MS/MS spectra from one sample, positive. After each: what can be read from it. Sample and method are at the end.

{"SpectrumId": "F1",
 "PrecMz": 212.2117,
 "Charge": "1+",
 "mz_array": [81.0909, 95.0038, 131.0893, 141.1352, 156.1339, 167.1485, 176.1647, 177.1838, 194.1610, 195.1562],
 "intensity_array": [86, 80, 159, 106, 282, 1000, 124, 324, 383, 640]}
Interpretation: Tentative composition C12H26N3+. This spectrum alone may not be enough to confirm it. Much of the strong signal is not assigned to this ion. RT 89 s.

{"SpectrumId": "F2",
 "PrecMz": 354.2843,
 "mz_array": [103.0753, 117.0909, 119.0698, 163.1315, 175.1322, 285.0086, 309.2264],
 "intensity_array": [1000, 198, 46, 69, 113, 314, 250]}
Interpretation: Tentative composition C17H40NO6+. RT 288 s.
Possible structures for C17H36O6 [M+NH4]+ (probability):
- CCCCOCCOCCOCOCCOCCOCCCC 50%
- not listed 50%
Peak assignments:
- m/z 309.2264 C15H33O6+ (loss of C2H7N)
- m/z 175.1322 C9H19O3+
- m/z 119.0698 C5H11O3+
- m/z 117.0909 C6H13O2+
- m/z 103.0753 C5H11O2+

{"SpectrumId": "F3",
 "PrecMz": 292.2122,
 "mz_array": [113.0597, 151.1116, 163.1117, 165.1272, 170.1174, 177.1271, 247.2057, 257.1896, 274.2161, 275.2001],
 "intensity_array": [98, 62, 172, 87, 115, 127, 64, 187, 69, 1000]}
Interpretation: No confident match or formula. RT 303 s.

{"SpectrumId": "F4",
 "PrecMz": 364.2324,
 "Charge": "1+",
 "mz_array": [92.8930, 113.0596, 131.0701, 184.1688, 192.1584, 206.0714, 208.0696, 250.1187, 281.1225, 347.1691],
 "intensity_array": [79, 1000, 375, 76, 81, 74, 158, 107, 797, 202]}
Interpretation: Small ions: 131.0701 C6H11O3+, 113.0596 C6H9O2+. RT 310 s.

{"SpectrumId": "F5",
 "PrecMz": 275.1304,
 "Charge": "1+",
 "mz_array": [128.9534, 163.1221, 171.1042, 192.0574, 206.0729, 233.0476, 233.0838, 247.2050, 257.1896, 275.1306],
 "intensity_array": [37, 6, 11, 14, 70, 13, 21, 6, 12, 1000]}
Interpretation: Tentative composition C16H20ClN2+. This ion alone may not settle the call. RT 340 s.
Peak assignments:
- m/z 275.1306 C16H20ClN2+ (precursor)
- m/z 233.0838 C13H14ClN2+ (loss of C3H6)
- m/z 206.0729 C12H13ClN+ (loss of C4H7N)
- m/z 192.0574 C11H11ClN+ (loss of C5H9N)
- m/z 171.1042 C12H13N+•
- m/z 163.1221 C10H15N2+

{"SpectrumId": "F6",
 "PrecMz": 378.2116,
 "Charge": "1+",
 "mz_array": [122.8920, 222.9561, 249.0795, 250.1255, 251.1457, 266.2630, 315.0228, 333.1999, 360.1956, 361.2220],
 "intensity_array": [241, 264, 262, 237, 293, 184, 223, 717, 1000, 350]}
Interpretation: No annotation. RT 473 s.

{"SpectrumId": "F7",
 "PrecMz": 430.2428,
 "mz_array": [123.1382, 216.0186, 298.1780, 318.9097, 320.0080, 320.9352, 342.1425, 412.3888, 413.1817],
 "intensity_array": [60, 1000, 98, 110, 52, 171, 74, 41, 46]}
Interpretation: Ion formula C21H36NO8+; adduct and structure open. A better scan would help confirm this. RT 497 s.

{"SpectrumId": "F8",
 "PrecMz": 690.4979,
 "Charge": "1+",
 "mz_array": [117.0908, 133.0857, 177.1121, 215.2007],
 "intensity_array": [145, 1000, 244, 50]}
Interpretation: Tentatively CCCCCCCCCOCCOCCOCCOCCOCCOCCOCCOCCOCCOCCOCCOCCO (C33H68O13, [M+NH4]+). RT 631 s.
Possible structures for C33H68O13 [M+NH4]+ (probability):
- CCCCCCCCCOCCOCCOCCOCCOCCOCCOCCOCCOCCOCCOCCOCCO 66%
- not listed 34%
Peak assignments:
- m/z 215.2007 C13H27O2+
- m/z 177.1121 C8H17O4+
- m/z 133.0857 C6H13O3+
- m/z 117.0908 C6H13O2+

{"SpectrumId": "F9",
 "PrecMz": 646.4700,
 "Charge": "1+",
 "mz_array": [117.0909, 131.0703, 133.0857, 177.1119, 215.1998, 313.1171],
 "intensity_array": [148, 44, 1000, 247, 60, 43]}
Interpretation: Tentatively CCCCCCCCCOCCOCCOCCOCCOCCOCCOCCOCCOCCOCCOCCO (C31H64O12, [M+NH4]+). Likely class: Organooxygen compounds. RT 636 s.
Possible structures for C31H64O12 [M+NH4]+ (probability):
- CCCCCCCCCOCCOCCOCCOCCOCCOCCOCCOCCOCCOCCOCCO 60%
- not listed 40%
Peak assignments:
- m/z 215.1998 C13H27O2+
- m/z 177.1119 C8H17O4+
- m/z 133.0857 C6H13O3+
- m/z 131.0703 C6H11O3+
- m/z 117.0909 C6H13O2+

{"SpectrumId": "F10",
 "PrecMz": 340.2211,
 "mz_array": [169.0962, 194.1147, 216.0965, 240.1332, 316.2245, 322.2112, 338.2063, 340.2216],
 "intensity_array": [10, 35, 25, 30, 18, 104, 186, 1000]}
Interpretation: Formula candidates: C17H30N3O4+ (56% of fragment height). If right, neutral C17H29N3O4, [M+H]+. If C17H30N3O4+: assigned ions: 322.2112 C17H28N3O3+, 240.1332 C11H18N3O3+, 169.0962 C8H13N2O2+. Mass differences fit H2O to 322.2112. RT 637 s.

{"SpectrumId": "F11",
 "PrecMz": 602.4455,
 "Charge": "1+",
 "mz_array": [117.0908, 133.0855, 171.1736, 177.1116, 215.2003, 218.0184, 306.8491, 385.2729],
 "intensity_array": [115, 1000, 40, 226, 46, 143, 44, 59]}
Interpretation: Tentatively CCCCCCCCCOCCOCCOCCOCCOCCOCCOCCOCCOCCOCCO (C29H60O11, [M+NH4]+). RT 646 s.
Possible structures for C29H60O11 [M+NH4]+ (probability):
- CCCCCCCCCOCCOCCOCCOCCOCCOCCOCCOCCOCCOCCO 60%
- not listed 40%
Peak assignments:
- m/z 215.2003 C13H27O2+
- m/z 177.1116 C8H17O4+
- m/z 171.1736 C11H23O+
- m/z 133.0855 C6H13O3+
- m/z 117.0908 C6H13O2+

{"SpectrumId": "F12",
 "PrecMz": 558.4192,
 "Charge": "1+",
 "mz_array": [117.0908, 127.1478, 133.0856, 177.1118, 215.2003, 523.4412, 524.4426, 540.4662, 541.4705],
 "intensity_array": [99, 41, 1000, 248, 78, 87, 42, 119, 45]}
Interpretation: Tentatively CCCCCCCCCOCCOCCOCCOCCOCCOCCOCCOCCOCCO (C27H56O10, [M+NH4]+). Likely class: Organooxygen compounds. RT 649 s.
Possible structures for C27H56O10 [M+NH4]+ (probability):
- CCCCCCCCCOCCOCCOCCOCCOCCOCCOCCOCCOCCO 60%
- not listed 40%
Peak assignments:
- m/z 215.2003 C13H27O2+
- m/z 177.1118 C8H17O4+
- m/z 133.0856 C6H13O3+
- m/z 127.1478 C9H19+
- m/z 117.0908 C6H13O2+

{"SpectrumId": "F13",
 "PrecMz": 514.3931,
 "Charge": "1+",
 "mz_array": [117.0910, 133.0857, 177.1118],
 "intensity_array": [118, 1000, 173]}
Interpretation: Tentatively CCCCCCCCCOCCOCCOCCOCCOCCOCCOCCOCCO (C25H52O9, [M+NH4]+). Likely class: Organooxygen compounds. RT 677 s.
Possible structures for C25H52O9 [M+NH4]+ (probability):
- CCCCCCCCCOCCOCCOCCOCCOCCOCCOCCOCCO 54%
- not listed 46%
Peak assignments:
- m/z 177.1118 C8H17O4+
- m/z 133.0857 C6H13O3+
- m/z 117.0910 C6H13O2+

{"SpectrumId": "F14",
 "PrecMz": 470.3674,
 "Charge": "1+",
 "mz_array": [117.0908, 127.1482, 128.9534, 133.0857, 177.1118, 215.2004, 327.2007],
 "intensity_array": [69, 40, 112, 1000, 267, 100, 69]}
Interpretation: Tentatively CCCCCCCCCOCCOCCOCCOCCOCCOCCOCCO (C23H48O8, [M+NH4]+). Likely class: Organooxygen compounds. RT 678 s.
Possible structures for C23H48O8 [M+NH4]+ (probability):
- CCCCCCCCCOCCOCCOCCOCCOCCOCCOCCO 53%
- not listed 47%
Peak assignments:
- m/z 327.2007 C14H31O8+
- m/z 215.2004 C13H27O2+
- m/z 177.1118 C8H17O4+
- m/z 133.0857 C6H13O3+
- m/z 127.1482 C9H19+
- m/z 117.0908 C6H13O2+

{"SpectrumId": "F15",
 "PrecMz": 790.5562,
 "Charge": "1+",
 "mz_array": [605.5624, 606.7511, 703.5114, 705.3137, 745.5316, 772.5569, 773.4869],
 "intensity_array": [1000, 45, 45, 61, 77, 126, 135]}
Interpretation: Tentative composition C42H81NO10P+. RT 768 s.
Peak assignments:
- m/z 605.5624 C36H78O4P+

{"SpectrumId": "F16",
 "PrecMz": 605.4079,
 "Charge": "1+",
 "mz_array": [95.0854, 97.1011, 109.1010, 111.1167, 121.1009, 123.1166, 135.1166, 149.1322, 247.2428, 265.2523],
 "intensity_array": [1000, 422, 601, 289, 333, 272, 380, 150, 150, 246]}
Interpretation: Small ions: 149.1322 C11H17+, 135.1166 C10H15+, 123.1166 C9H15+, 121.1009 C9H13+, 111.1167 C8H15+, 109.1010 C8H13+, 97.1011 C7H13+, 95.0854 C7H11+. RT 921 s.

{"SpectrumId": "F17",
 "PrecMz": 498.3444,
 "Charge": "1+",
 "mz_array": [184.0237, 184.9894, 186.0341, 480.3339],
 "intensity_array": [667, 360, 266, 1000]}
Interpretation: Formula candidates: C24H52NO7S+ (85% of fragment height). Mass differences fit H2O to 480.3339. RT 1013 s.

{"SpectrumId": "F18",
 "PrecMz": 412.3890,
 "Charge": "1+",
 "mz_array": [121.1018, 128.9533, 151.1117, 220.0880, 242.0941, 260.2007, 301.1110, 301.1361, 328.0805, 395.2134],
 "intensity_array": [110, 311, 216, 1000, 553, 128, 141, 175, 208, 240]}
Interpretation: Small ions: 151.1117 C10H15O+, 121.1018 C9H13+. RT 1202 s.

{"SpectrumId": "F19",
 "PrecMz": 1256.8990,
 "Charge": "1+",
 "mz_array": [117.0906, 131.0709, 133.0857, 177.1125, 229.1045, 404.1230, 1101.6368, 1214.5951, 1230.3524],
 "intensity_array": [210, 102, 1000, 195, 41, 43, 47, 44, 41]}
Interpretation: Small ions: 133.0857 C6H13O3+, 131.0709 C6H11O3+. Commonly read as 133.0857 (polyethylene glycol unit), though other structures fit. RT 1616 s.

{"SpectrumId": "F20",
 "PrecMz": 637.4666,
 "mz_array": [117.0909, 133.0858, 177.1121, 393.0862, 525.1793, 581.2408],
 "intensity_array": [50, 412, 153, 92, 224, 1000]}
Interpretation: Small ions: 133.0858 C6H13O3+, 117.0909 C6H13O2+. Commonly read as 133.0858 (polyethylene glycol unit), though other structures fit. RT 1625 s.

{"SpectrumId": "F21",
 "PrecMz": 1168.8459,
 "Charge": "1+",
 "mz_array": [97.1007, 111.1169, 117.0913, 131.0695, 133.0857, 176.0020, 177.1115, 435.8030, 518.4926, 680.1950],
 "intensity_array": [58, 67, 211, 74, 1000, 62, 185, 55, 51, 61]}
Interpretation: Likely formula C58H118O21 ([M+NH4]+, ion C58H122NO21+). Likely class: Organooxygen compounds. RT 1648 s.
Possible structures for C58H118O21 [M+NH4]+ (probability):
- CCCCCCCCCCCCCCCCCCOCCOCCOCCOCCOCCOCCOCCOCCOCCOCCOCCOCCOCCOCCOCCOCCOCCOCCOCCOCCO 49%
- not listed 51%
Peak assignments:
- m/z 518.4926 C34H64NO2+
- m/z 177.1115 C8H17O4+
- m/z 133.0857 C6H13O3+
- m/z 131.0695 C6H11O3+
- m/z 117.0913 C6H13O2+
- m/z 111.1169 C8H15+
- m/z 97.1007 C7H13+

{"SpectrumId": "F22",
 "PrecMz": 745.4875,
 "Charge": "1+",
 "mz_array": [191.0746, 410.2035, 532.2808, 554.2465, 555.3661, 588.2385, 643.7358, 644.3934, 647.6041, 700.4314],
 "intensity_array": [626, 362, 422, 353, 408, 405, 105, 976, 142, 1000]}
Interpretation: Formula candidates: C35H75N2O10P2+ (60% of fragment height). Mass differences fit C2H7N to 700.4314. RT 1750 s.

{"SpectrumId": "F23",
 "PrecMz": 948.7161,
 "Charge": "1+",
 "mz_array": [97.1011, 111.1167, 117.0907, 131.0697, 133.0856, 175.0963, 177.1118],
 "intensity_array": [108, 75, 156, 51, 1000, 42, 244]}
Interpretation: Tentatively CCCCCCCCCCCCCCCCCCOCCOCCOCCOCCOCCOCCOCCOCCOCCOCCOCCOCCOCCOCCOCCO or a related isomer (C48H98O16, [M+NH4]+). Likely class: Organooxygen compounds. RT 1753 s.
Possible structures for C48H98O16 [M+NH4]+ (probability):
- CCCCCCCCCCCCCCCCCCOCCOCCOCCOCCOCCOCCOCCOCCOCCOCCOCCOCCOCCOCCOCCO 62%
- not listed 38%
Peak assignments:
- m/z 177.1118 C8H17O4+
- m/z 175.0963 C8H15O4+
- m/z 133.0856 C6H13O3+
- m/z 131.0697 C6H11O3+
- m/z 117.0907 C6H13O2+
- m/z 111.1167 C8H15+
- m/z 97.1011 C7H13+

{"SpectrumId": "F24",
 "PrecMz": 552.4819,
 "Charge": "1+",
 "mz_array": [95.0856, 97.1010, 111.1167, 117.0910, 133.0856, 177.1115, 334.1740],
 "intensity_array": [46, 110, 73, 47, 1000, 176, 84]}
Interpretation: Tentatively CCCCCCCCCCCCCCCCCCOCCOCCOCCOCCOCCOCCO or a related isomer (C30H62O7, [M+NH4]+). Likely class: Organooxygen compounds. RT 2082 s.
Possible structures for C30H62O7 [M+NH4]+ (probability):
- CCCCCCCCCCCCCCCCCCOCCOCCOCCOCCOCCOCCO 55%
- not listed 45%
Peak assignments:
- m/z 117.0910 C6H13O2+
- m/z 111.1167 C8H15+
- m/z 97.1010 C7H13+
- m/z 95.0856 C7H11+

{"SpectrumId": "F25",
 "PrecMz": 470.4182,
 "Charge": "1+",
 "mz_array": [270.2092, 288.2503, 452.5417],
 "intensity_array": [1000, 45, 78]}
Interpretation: Tentative composition C28H56NO4+. Much of the strong signal is not assigned to this ion. RT 2207 s.

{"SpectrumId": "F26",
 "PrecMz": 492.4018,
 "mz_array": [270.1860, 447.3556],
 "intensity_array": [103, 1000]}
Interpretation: Tentative composition C28H55NNaO4+. This ion alone may not settle the call. Much of the strong signal is not assigned to this ion. RT 2217 s.

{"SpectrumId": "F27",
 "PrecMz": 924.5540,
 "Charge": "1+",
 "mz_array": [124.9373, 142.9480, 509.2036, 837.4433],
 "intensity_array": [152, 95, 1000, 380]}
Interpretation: Tentative composition C49H83NO13P+. This ion alone may not settle the call. RT 2324 s.

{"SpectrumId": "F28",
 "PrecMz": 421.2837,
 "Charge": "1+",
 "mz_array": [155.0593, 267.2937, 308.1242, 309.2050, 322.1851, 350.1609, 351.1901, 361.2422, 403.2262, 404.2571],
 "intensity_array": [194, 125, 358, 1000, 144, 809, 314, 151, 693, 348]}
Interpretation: Ion formula C27H37N2O2+; adduct and structure open. A better scan would help confirm this. RT 2402 s.

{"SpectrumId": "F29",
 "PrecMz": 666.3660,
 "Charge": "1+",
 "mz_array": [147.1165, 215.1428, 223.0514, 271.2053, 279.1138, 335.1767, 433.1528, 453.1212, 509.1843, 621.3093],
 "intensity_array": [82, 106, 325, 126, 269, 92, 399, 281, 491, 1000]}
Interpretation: Formula candidates: C35H58NO7P2+ (100% of fragment height). Mass differences fit C2H7N to 621.3093. Small ions: 147.1165 C11H15+. RT 2780 s.

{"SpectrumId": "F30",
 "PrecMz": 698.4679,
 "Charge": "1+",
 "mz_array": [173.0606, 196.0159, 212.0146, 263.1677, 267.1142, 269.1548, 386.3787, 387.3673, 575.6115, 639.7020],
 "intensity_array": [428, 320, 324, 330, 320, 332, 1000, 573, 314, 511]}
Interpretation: No annotation. RT 2853 s.

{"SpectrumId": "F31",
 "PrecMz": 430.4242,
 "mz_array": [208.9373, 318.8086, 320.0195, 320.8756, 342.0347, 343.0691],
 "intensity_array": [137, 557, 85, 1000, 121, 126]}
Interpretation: Tentative composition C26H56NO3+. Much of the strong signal is not assigned to this ion. RT 2908 s.

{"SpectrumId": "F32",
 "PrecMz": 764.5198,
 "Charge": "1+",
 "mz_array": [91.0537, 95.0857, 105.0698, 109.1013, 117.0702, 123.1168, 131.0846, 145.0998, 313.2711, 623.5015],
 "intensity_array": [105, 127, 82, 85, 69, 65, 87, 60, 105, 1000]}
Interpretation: Ion formula C43H75NO8P+; adduct and structure open. RT 3115 s.

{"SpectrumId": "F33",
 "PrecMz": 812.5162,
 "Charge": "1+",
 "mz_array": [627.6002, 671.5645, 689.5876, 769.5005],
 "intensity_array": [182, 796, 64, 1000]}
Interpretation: Tentative composition C45H76NNaO8P+. Likely class: Glycerophospholipids. A better scan would help confirm this. RT 3157 s.

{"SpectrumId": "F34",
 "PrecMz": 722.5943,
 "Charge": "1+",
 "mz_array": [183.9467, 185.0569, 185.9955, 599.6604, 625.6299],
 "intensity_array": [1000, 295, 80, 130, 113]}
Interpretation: Formula candidates: C40H86NO5P2+ (67% of fragment height). RT 3364 s.

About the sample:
Organism or sample type: Mus musculus
Mass spectrometer: LTQ Orbitrap Velos
This injection: time: 1 days; treatment: wild-type West Nile virus; method: LC-MS/MS lipidomics, positive mode, C18 150 mm; material: brain cortex; extract: MPLEx chloroform/methanol, lipid phase; strain: C57BL/6J
Dataset: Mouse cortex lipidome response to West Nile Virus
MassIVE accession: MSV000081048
